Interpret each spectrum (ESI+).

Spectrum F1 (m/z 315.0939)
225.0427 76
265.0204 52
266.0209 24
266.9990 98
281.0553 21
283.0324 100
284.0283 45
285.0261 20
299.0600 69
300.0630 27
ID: Likely siloxane background ion. (p = 0.95). RT = 482 s

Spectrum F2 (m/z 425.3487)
175.1241 11
320.2962 4
322.3188 4
362.3118 4
365.3164 5 C22H41N2O2+ (CH4N2O lost)
366.2997 30 C22H40NO3+ (CH5N3 lost)
367.3027 14
408.3225 25 C23H42N3O3+ (NH3 lost)
409.3283 8
425.3503 100 C23H45N4O3+ (precursor)
ID: Ion C23H45N4O3+, likely [M+H]+ of C23H44N4O3; structure open. This scan alone may not settle the call. (p = 0.73). RT = 377 s

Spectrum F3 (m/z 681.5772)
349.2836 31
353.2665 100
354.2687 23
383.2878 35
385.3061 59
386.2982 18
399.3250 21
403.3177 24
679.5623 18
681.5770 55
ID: Best ion formula, uncertain: C40H77N2O6+. This scan alone may not settle the call. RT = 480 s

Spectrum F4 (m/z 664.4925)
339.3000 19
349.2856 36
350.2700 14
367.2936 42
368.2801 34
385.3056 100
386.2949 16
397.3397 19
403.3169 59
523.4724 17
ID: Best ion formula, uncertain: C35H71NO8P+. This scan alone may not settle the call. RT = 473 s

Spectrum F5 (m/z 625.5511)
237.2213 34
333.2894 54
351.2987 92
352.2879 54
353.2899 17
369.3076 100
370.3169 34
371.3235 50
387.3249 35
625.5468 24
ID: Best ion formula, uncertain: C37H73N2O5+. This scan alone may not settle the call. RT = 515 s

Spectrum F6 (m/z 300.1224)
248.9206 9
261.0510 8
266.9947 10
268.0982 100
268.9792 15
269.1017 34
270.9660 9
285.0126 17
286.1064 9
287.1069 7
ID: Best ion formula, uncertain: C17H18NO4+. RT = 309 s

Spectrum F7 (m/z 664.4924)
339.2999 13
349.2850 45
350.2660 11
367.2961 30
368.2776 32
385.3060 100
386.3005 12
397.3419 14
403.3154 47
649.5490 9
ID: Best ion formula, uncertain: C35H71NO8P+. This scan alone may not settle the call. RT = 477 s

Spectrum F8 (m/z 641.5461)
339.2998 31 C20H39N2O2+
349.2856 27 C21H37N2O2+
350.2685 29 C21H36NO3+
367.2979 21
371.3307 23
385.3063 100 C21H41N2O4+
385.3451 30
386.3093 23
403.3176 51 C21H43N2O5+
641.5452 34 C37H73N2O6+ (precursor)
ID: Ion C37H73N2O6+, likely [M+H]+ of C37H72N2O6; structure open. Likely class: Carboxylic acids and derivatives. This scan alone may not settle the call. (p = 0.85). RT = 441 s

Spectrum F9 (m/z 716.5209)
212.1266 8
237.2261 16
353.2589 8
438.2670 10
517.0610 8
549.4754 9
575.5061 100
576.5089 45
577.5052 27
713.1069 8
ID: The ion is C39H75NO8P+. RT = 446 s

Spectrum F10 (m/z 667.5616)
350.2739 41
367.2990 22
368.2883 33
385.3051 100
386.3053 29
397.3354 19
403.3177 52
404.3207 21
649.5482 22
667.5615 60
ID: Best ion formula, uncertain: C39H75N2O6+. This scan alone may not settle the call. RT = 405 s

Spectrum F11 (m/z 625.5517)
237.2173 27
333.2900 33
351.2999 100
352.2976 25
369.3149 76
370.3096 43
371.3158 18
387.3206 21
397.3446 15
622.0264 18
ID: Best ion formula, uncertain: C37H73N2O5+. RT = 491 s

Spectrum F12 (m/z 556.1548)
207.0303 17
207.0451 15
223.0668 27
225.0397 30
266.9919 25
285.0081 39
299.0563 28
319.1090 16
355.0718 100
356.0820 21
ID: Likely siloxane background ion. This scan alone may not settle the call. (p = 0.93). RT = 452 s

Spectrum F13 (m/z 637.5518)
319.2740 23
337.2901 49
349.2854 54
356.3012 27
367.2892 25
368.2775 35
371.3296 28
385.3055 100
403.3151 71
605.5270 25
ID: Neutral losses: CH4O to 605.5270. Candidate ion formulas, none certain: C38H73N2O5+ (54% of fragment height). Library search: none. RT = 466 s

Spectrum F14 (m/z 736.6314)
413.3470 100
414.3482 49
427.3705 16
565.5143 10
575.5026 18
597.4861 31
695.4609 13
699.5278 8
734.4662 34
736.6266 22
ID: Best ion formula, uncertain: C44H83N2O6+. What was isolated is the M+1 isotope of that ion. RT = 504 s

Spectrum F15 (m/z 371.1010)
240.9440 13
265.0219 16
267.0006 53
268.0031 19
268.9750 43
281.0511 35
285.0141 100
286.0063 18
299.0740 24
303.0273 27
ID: Likely siloxane background ion. This scan alone may not settle the call. (p = 0.93). RT = 510 s

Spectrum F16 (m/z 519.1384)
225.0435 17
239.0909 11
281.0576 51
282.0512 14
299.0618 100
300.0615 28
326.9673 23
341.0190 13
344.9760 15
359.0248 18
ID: Likely siloxane background ion. (p = 0.95). RT = 512 s

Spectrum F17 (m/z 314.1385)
184.1142 5
212.1058 8 C14H14NO+ (C4H6O3 lost)
213.1113 4
268.0961 100 C16H14NO3+ (C2H6O lost)
269.1001 22
270.1038 4
286.1081 23 C16H16NO4+ (C2H4 lost)
298.3412 3
ID: [M+H]+ of C18H19NO4, probably Coumarin 314, CCOC(=O)c1cc2cc3c4c(c2oc1=O)CCCN4CCC3. (p = 0.88). RT = 334 s.
Structure candidates for C18H19NO4 [M+H]+, most likely first: Coumarin 314, CCOC(=O)c1cc2cc3c4c(c2oc1=O)CCCN4CCC3 88%; other 12%

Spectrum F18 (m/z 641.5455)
339.3018 20 C20H39N2O2+
349.2874 42 C26H37+
350.2698 21 C21H36NO3+
367.2947 56 C21H39N2O3+
368.2799 52 C21H38NO4+
385.3055 100 C21H41N2O4+
386.3034 26
403.3138 61
404.3208 21
641.5422 49
ID: Ion C37H73N2O6+, likely [M+H]+ of C37H72N2O6; structure open. (p = 0.86). RT = 473 s

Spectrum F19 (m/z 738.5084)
258.1762 11
265.2585 11
413.3479 100
414.3582 29 C24H48NO4+
565.5276 15
597.4794 25
601.4885 10
611.5311 12
695.4595 23
735.4849 13
ID: Best ion formula, uncertain: C41H73NO8P+. This scan alone may not settle the call. (p = 0.61). RT = 484 s

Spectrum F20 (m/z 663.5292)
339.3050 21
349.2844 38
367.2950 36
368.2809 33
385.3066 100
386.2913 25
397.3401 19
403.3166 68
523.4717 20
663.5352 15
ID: Candidate ion formulas, none certain: C39H71N2O6+ (80% of fragment height). If right, neutral C39H70N2O6, [M+H]+. If C39H71N2O6+: fragment formulas: 523.4717 C33H63O4+, 403.3166 C21H43N2O5+, 386.2913 C21H40NO5+, 385.3066 C21H41N2O4+, 368.2809 C21H38NO4+, 367.2950 C21H39N2O3+, 349.2844 C21H37N2O2+, 339.3050 C25H39+. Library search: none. RT = 504 s

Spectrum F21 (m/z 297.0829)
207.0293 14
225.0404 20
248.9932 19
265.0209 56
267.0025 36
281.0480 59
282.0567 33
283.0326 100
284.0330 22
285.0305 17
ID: Likely siloxane background ion. This scan alone may not settle the call. (p = 0.93). RT = 470 s

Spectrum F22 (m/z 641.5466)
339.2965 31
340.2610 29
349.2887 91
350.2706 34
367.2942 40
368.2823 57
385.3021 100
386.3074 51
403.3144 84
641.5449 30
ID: Best ion formula, uncertain: C37H73N2O6+. This scan alone may not settle the call. RT = 415 s

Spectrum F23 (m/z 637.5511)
319.2722 19
338.2726 30 C23H34N2+•
339.3016 23 C20H39N2O2+
349.2784 24
355.2954 39 C20H39N2O3+
367.2972 33
369.3121 19 C21H41N2O3+
385.3075 100 C21H41N2O4+
403.3169 63 C21H43N2O5+
635.1266 25
ID: Best ion formula, uncertain: C38H73N2O5+. (p = 0.57). RT = 495 s

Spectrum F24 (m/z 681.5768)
349.2863 61 C21H37N2O2+
363.2991 28 C22H39N2O2+
367.2948 46 C21H39N2O3+
368.2797 35 C21H38NO4+
385.3057 100 C21H41N2O4+
386.3036 27
399.3197 39 C22H43N2O4+
403.3168 59 C21H43N2O5+
417.3351 32
681.5759 98 C40H77N2O6+ (precursor)
ID: Ion C40H77N2O6+, likely [M+H]+ of C40H76N2O6; structure open. (p = 0.82). RT = 518 s

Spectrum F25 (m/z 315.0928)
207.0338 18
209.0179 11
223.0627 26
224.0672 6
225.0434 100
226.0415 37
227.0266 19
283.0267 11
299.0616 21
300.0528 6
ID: Likely siloxane background ion. (p = 0.95). RT = 369 s

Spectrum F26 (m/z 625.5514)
237.2230 42
333.2892 45 C21H37N2O+
351.3006 100 C21H39N2O2+
352.2865 94
353.2871 39
369.3120 97 C21H41N2O3+
370.3167 19
371.3317 35
387.3206 21 C21H43N2O4+
625.5472 19 C37H73N2O5+ (precursor)
ID: Tentatively CCCCCCCCCCCCCCCC(=O)OC(CCCCCCCCCCCCC)CC(=O)NC(CCCN)C(=O)O or a related isomer (C37H72N2O5, [M+H]+). (p = 0.50). RT = 515 s.
Structure candidates for C37H72N2O5 [M+H]+, most likely first: CCCCCCCCCCCCCCCC(=O)OC(CCCCCCCCCCCCC)CC(=O)NC(CCCN)C(=O)O 14%; CCCCCCCCCCCCCCCC(=O)OC(CCCCCCCC)CCCCCCC(=O)NC(CCCN)C(=O)O 4%; other 82%

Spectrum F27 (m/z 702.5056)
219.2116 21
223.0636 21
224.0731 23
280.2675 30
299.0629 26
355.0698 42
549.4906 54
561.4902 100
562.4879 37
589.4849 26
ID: Best ion formula, uncertain: C40H73KNO6+. Another ion of the same compound would help confirm this. RT = 520 s

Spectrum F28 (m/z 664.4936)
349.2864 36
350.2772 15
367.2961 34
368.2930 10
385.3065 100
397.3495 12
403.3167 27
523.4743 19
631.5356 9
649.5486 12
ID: Best ion formula, uncertain: C35H71NO8P+. This scan alone may not settle the call. RT = 430 s

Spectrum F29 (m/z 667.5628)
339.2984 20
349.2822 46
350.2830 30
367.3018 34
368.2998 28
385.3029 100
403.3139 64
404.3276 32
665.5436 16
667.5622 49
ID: Best ion formula, uncertain: C39H75N2O6+. This scan alone may not settle the call. RT = 386 s

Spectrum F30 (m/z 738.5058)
397.3031 11
413.3475 100
414.3520 38
425.3404 10
427.3618 25
575.5007 19 C37H67O4+ (C4H6NO4P lost)
598.4801 15
695.4576 17
735.4747 17
736.4874 18
ID: Best ion formula, uncertain: C41H73NO8P+. (p = 0.59). RT = 499 s

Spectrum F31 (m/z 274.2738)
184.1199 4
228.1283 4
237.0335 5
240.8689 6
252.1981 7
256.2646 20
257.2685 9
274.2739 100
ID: The ion is C16H36NO2+. RT = 317 s

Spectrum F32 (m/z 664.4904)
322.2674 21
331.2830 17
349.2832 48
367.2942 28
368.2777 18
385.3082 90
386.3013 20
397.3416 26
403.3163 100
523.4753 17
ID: Best ion formula, uncertain: C35H71NO8P+. This scan alone may not settle the call. RT = 433 s

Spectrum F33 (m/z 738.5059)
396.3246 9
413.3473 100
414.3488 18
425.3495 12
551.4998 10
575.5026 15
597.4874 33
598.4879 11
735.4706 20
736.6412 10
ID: Best ion formula, uncertain: C41H73NO8P+. RT = 487 s

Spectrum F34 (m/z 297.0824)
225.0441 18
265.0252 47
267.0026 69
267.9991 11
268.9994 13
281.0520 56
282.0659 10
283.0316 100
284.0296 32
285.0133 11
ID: Likely siloxane background ion. This scan alone may not settle the call. (p = 0.93). RT = 423 s

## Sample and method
Mass spectrometer: maXis
Sample metadata: method: C18 reversed phase, ESI, maXis Q-TOF; run type: blank
Title: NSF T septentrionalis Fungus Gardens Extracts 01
